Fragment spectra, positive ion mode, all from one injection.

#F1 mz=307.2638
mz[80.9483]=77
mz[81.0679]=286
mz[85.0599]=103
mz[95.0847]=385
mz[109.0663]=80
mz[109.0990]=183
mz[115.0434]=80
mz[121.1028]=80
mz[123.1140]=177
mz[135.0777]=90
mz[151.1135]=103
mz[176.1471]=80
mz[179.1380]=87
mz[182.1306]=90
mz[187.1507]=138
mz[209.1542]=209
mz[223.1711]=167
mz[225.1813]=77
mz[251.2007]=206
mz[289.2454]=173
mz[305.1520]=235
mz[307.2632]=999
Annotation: Tentatively the lipid FA 20:3 (C20H34O2, [M+H]+). Eluted at 7.4 min.

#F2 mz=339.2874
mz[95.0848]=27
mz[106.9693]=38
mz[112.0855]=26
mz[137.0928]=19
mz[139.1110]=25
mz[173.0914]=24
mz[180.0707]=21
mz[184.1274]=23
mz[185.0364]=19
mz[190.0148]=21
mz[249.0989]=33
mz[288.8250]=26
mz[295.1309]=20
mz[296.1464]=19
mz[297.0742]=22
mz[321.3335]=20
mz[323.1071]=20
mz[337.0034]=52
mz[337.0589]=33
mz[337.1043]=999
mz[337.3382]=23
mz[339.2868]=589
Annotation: Ion formula probably C21H39O3+. This scan alone may not settle the call. Some main peaks are unassigned, so the spectrum may be mixed. Eluted at 7.4 min.

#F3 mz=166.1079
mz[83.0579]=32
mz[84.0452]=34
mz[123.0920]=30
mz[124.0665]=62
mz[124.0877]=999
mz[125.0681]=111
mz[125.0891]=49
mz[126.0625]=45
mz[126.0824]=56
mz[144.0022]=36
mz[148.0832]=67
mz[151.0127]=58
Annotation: Formula: undetermined. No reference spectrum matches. Eluted at 7.4 min.

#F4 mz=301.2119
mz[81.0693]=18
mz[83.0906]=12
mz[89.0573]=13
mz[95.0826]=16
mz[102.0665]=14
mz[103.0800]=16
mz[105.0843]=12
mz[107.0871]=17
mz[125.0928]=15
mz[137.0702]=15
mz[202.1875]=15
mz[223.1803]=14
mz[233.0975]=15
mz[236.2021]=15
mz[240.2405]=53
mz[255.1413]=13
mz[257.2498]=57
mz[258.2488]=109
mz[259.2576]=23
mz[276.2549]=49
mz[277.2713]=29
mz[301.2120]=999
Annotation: By mass alone: 81.0693 C6H9+. Formula: undetermined. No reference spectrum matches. Eluted at 7.5 min.

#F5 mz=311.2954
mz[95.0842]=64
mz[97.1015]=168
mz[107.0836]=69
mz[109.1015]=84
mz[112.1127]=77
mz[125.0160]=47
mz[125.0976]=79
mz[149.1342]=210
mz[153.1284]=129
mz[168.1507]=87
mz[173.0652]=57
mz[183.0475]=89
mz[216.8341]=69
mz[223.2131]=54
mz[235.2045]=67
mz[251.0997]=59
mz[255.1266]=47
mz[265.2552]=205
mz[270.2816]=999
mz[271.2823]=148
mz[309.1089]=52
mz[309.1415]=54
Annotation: Ion formula probably C20H39O2+. Some main peaks are unassigned, so the spectrum may be mixed. Eluted at 7.5 min.

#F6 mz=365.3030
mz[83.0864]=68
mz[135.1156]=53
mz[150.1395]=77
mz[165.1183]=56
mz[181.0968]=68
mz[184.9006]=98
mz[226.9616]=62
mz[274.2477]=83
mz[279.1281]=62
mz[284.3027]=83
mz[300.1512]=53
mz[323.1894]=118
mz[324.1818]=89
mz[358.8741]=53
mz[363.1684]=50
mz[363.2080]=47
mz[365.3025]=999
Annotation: Ion formula probably C23H41O3+. This scan alone may not settle the call. Eluted at 7.5 min.

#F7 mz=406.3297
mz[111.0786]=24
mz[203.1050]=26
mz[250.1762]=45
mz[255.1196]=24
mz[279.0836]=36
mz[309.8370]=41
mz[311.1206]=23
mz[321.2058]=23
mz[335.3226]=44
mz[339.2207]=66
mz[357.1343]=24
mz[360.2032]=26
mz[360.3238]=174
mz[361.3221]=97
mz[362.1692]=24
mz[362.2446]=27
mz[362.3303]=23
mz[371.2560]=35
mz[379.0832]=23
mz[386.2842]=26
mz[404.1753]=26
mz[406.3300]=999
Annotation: The ion is C25H44NO3+. This scan alone may not settle the call. Eluted at 7.6 min.

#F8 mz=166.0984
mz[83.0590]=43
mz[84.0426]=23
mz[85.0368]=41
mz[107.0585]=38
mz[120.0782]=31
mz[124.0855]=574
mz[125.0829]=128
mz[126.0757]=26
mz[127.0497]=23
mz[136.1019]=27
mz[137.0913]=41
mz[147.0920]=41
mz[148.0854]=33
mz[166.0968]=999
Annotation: Ion C8H12N3O+, likely [M+H]+ of C8H11N3O; structure open. This scan alone may not settle the call. Confidence 0.72. Eluted at 7.6 min.
Assigned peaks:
  83.0590 C4H7N2+ (C4H5NO lost)
  124.0855 C6H10N3+ (C2H2O lost)
  148.0854 C8H10N3+ (H2O lost)
  166.0968 C8H12N3O+ precursor

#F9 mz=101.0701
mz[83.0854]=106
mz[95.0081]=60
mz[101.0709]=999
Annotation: The ion is C4H9N2O+. This scan alone may not settle the call. Eluted at 7.7 min.

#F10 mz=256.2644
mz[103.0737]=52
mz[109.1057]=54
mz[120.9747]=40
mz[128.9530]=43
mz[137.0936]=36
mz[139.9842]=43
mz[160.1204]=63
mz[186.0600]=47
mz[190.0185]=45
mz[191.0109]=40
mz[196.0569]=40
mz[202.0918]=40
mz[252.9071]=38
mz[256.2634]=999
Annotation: Ion formula probably C16H34NO+. This scan alone may not settle the call. Eluted at 7.7 min.

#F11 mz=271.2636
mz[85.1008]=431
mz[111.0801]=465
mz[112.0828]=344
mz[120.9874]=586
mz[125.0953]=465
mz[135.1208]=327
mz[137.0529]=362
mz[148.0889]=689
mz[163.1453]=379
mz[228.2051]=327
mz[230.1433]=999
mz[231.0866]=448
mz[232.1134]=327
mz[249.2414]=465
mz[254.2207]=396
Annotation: Ion formula probably C17H35O2+. This scan alone may not settle the call. Eluted at 7.8 min.

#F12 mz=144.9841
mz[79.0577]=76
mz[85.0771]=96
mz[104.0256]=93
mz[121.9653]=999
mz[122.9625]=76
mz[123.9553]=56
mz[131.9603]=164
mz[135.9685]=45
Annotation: Ion formula probably C5H2N2NaS+. This scan alone may not settle the call. Some main peaks are unassigned, so the spectrum may be mixed. Eluted at 7.8 min.

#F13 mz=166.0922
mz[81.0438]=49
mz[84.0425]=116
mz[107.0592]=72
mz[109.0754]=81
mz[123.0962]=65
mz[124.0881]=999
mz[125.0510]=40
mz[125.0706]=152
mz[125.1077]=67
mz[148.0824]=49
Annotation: Formula: undetermined. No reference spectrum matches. Eluted at 7.8 min.

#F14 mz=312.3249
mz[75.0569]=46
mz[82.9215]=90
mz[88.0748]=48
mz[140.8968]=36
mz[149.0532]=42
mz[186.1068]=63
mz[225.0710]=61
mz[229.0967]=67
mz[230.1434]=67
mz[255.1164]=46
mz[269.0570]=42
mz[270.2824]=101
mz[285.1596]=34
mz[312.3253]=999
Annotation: Ion formula probably C20H42NO+. This scan alone may not settle the call. Eluted at 8.0 min.

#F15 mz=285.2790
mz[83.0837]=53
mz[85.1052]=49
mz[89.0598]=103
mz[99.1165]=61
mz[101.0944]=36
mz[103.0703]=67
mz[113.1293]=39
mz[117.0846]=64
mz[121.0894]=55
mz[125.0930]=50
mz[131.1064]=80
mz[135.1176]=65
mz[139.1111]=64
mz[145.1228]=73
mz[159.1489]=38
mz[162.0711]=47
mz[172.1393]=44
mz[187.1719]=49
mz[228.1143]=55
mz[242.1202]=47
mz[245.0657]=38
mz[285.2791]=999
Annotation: Ion formula probably C18H37O2+. Eluted at 8.0 min.

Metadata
Source: Homo sapiens
Instrument: impact
Sample metadata: clinical group: healthy; extract: ethanol-water (9:1); time: day 2; method: C18 reverse phase, ESI positive, Maxis Impact HD; material: feces
Project: Malawi Legume Study
Accession: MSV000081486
